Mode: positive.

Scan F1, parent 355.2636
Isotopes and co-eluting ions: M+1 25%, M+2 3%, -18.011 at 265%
81.070 [2] C6H9+; 88.112 [2]; 95.086 [2] C7H11+; 107.086 [1] C8H11+; 109.101 [2] C8H13+; 121.101 [1] C9H13+; 131.086 [1] C10H11+; 135.117 [1] C10H15+; 145.101 [3] C11H13+; 147.117 [2] C11H15+; 159.117 [3] C12H15+; 161.133 [2] C12H17+; 168.139 [1]; 173.133 [1] C13H17+; 185.132 [1] C14H17+; 199.149 [4] C15H19+; 209.133 [1] C16H17+; 213.165 [4] C16H21+; 227.144 [2] C16H19O+; 227.179 [3] C17H23+; 241.196 [2] C18H25+; 245.154 [5] C16H21O2+; 254.203 [2] C19H26+•; 273.185 [2] C18H25O2+ (C6H10 lost); 285.011 [1]; 319.242 [2]; 337.252 [3]; 355.264 [100] precursor
Assignment: Ion C24H35O2+, likely [M+H-2H2O]+ of C24H38O4; structure open. Retention time: 1.6 min.
Structure candidates for C24H38O4 [M+H-2H2O]+, most likely first: Apocholic acid, CC(CCC(=O)O)C1CCC2=C3CCC4CC(O)CCC4(C)C3CC(O)C21C, p=0.14 | CC(CCC(=O)O)C1CCC2C3C(O)CC4CCC=CC4(C)C3CC(O)C12C, p=0.08 | other, p=0.78

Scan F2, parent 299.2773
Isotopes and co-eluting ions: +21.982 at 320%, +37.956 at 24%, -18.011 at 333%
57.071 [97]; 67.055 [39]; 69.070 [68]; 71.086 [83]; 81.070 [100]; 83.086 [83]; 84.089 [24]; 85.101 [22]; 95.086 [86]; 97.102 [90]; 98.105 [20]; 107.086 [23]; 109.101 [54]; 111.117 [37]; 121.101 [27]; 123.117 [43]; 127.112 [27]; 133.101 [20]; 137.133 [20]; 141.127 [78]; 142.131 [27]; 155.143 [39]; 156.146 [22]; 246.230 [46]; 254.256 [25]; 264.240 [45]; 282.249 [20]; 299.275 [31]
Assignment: Mass differences fit H2O + NH3 to 264.240, CH3NO to 254.256. Small ions: 111.117 C8H15+, 97.102 C7H13+, 95.086 C7H11+, 85.101 C6H13+, 83.086 C6H11+, 81.070 C6H9+, 71.086 C5H11+, 69.070 C5H9+, 67.055 C5H7+, 57.071 C4H9+. Formula candidates: C19H39S+ (66% of fragment height). Retention time: 2.3 min.

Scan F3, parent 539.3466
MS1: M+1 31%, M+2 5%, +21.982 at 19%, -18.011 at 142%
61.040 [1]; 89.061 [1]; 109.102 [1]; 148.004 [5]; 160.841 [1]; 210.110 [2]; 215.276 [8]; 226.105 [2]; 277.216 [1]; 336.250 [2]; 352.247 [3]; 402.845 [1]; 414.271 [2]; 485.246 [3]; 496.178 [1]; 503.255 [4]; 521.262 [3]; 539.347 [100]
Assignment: Small ions: 109.102 C8H13+, 89.061 C4H9O2+. Commonly read as 89.061 (polyethylene glycol unit), though other structures fit. Retention time: 1.3 min.

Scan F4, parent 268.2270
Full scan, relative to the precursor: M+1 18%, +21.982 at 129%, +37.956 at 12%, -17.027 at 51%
55.055 [11] C4H7+; 57.071 [12] C4H9+; 67.055 [17] C5H7+; 69.070 [13] C5H9+; 71.086 [30] C5H11+; 81.070 [28] C6H9+; 85.102 [28] C6H13+; 93.070 [19] C7H9+; 95.086 [35] C7H11+; 97.101 [14] C7H13+; 99.081 [50] C6H11O+; 107.086 [18] C8H11+; 109.102 [30] C8H13+; 113.096 [55] C7H13O+; 121.101 [39] C9H13+; 123.117 [17] C9H15+; 125.096 [54] C8H13O+; 135.117 [31] C10H15+; 139.112 [12] C9H15O+; 141.090 [17]; 153.127 [15] C10H17O+; 155.107 [18] C9H15O2+; 205.195 [33] C15H25+ (CH5NO2 lost); 215.179 [18] C16H23+ (2 H2O + NH3 lost); 223.206 [14] C15H27O+ (CH3NO lost); 233.190 [36]; 251.200 [100]; 268.227 [31] precursor
Assignment: Composition C16H30NO2+; not identified further. Retention time: 1.6 min.

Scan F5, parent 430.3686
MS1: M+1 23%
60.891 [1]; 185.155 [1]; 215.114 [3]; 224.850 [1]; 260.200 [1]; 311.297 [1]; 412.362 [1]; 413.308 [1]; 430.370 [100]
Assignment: Composition C28H48NO2+; not identified further. A better scan would help confirm this. Retention time: 1.2 min.

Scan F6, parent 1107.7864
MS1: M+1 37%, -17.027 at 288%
100.112 [43] C6H14N+; 106.088 [39]; 142.086 [100] C7H12NO2+; 156.102 [53] C8H14NO2+; 160.033 [49]; 224.165 [95] C13H22NO2+; 368.288 [69]; 379.984 [41]; 425.309 [73] C17H41N6O6+; 637.461 [55]; 831.609 [53]
Assignment: Tentative composition C55H103N12O11+. This ion alone may not settle the call. Retention time: 2.1 min.

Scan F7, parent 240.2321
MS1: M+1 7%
57.071 [1] C4H9+; 58.066 [1] C3H8N+; 71.086 [1] C5H11+; 83.086 [1] C6H11+; 85.102 [1] C6H13+; 95.086 [1] C7H11+; 109.101 [1] C8H13+; 183.174 [3]; 240.232 [100] precursor
Assignment: Composition C15H30NO+; not identified further. Retention time: 2.5 min.
Structure candidates, most likely first: Lauric isopropanolamide, CCCCCCCCCCCC(=O)NCC(C)O as [M+H-H2O]+, p=0.15 | N-cyclopropyldodecanamide, CCCCCCCCCCCC(=O)NC1CC1 as [M+H]+, p=0.04 | N-(3-hydroxypropyl)dodecanamide, CCCCCCCCCCCC(=O)NCCCO as [M+H-H2O]+, p=0.04 | other, p=0.77

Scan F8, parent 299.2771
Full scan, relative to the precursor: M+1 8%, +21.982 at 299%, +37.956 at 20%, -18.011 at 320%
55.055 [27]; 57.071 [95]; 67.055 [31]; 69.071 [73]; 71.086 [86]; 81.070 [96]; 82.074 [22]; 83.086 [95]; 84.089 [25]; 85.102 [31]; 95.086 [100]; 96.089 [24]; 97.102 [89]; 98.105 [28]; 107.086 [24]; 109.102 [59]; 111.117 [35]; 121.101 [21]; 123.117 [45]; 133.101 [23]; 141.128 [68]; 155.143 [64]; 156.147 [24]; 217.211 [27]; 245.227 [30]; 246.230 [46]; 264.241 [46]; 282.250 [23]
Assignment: Tentative composition C18H36NO2+. The selected precursor is its M+1 isotope peak. Retention time: 1.8 min.

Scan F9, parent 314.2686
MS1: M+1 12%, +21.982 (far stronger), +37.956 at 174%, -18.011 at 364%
57.071 [31] C4H9+; 67.055 [24] C5H7+; 69.070 [17] C5H9+; 71.086 [21] C5H11+; 81.070 [41] C6H9+; 83.086 [13] C6H11+; 93.070 [16] C7H9+; 95.086 [52] C7H11+; 107.086 [18] C8H11+; 109.101 [38] C8H13+; 121.101 [19] C9H13+; 123.117 [12] C9H15+; 127.112 [34] C8H15O+; 135.116 [21]; 141.127 [23] C9H17O+; 153.127 [16] C10H17O+; 169.122 [11] C10H17O2+; 172.133 [16] C9H18NO2+; 173.117 [15]; 187.132 [11]; 216.981 [14]; 217.005 [13]; 233.226 [11]; 243.211 [16] C18H27+ (H9NO3 lost); 251.236 [13]; 261.222 [38] C18H29O+ (2 H2O + NH3 lost); 279.232 [100]; 296.258 [26]
Assignment: Composition C18H36NO3+; not identified further. Retention time: 1.5 min.

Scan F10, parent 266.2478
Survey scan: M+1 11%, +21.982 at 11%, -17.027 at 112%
55.055 [14] C4H7+; 57.071 [29] C4H9+; 67.055 [24] C5H7+; 69.070 [30] C5H9+; 81.070 [52] C6H9+; 83.086 [26] C6H11+; 93.070 [11] C7H9+; 95.086 [59] C7H11+; 97.102 [18] C7H13+; 107.086 [17] C8H11+; 109.102 [43] C8H13+; 111.117 [11] C8H15+; 114.092 [12] C6H12NO+; 121.101 [23] C9H13+; 123.117 [17] C9H15+; 133.101 [20] C10H13+; 135.116 [20] C10H15+; 137.133 [14] C10H17+; 147.117 [20]; 149.132 [18] C11H17+; 151.148 [17] C11H19+; 161.132 [15]; 165.164 [13] C12H21+; 175.148 [13]; 207.211 [13] C15H27+ (C2H5NO lost); 231.211 [74] C17H27+ (H2O + NH3 lost); 249.221 [64] C17H29O+ (NH3 lost); 266.249 [100] precursor
Assignment: Tentatively the lipid FA 17:1;O amide (C17H33NO2, [M+H-H2O]+). Retention time: 1.9 min.

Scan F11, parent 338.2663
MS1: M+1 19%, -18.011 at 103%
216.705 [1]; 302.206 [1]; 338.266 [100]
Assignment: Composition C18H37NNaO3+; not identified further. This ion alone may not settle the call. Retention time: 1.8 min.

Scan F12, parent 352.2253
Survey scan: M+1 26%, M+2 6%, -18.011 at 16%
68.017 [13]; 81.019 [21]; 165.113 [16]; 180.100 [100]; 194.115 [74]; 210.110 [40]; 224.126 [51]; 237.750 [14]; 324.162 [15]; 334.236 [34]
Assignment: Composition C18H35KNO3+; not identified further. This ion alone may not settle the call. Retention time: 1.6 min.

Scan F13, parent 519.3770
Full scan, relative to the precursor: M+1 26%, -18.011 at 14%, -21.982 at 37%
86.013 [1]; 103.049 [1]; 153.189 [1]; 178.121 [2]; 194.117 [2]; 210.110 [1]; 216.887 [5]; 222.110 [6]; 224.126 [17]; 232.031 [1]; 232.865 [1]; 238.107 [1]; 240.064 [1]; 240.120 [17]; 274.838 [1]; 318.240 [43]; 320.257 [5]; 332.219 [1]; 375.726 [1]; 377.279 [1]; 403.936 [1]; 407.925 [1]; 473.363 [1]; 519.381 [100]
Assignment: No annotation. Retention time: 1.6 min.

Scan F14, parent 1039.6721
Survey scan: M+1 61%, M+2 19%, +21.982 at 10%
86.097 [5] C5H12N+; 104.107 [10] C5H14NO+; 125.000 [2]; 184.073 [100] C5H15NO4P+; 502.331 [3]; 520.340 [13]
Assignment: Tentative composition C52H101N2O14P2+. Class: Glycerophospholipids. Retention time: 2.6 min.

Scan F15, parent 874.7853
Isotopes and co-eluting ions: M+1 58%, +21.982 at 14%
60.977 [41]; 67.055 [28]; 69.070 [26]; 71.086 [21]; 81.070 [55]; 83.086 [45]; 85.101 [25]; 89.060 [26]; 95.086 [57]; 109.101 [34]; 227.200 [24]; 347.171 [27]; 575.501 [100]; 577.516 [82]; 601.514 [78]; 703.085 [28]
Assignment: Composition C55H104NO6+; not identified further. Retention time: 1.1 min.

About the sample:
Sample origin: Mus musculus
MS platform: Thermo Q Exactive HF-X Orbitrap
Study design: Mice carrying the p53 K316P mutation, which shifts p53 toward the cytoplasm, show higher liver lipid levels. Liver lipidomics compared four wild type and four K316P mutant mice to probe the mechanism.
Run details: method: reversed phase C18 lipidomics, positive/negative switching; genotype: wild type; extract: water/methanol/MTBE liquid-liquid partition; strain: C57BL/6J; material: liver
Data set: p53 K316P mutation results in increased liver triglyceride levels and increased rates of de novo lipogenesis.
